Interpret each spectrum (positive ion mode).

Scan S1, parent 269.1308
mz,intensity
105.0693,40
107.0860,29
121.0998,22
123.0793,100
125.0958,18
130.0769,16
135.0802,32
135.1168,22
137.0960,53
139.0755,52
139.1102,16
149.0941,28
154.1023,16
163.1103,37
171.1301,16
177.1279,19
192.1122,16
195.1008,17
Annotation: Ranked ion formulas (unconfirmed): C13H21N2O2S+, score 0.27. It comes off at 275 s.

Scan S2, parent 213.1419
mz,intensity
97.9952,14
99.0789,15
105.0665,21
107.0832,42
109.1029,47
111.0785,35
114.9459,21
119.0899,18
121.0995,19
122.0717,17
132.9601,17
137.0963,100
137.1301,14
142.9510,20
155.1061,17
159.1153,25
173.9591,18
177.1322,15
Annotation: By mass alone: 109.1029 C8H13+. It comes off at 277 s.

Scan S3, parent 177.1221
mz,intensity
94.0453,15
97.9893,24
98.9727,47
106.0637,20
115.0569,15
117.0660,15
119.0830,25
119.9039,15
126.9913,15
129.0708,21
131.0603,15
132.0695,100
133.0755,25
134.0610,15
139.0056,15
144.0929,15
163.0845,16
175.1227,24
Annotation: Unknown. It comes off at 277 s.

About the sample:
Instrument: impact
This injection: extract: aerosol headspace collection; method: injection 10 uL; material: sea spray aerosol
Title: CAICE CARB C18 Aerosol Headspace Samples Maxis Impact LCMS Runs
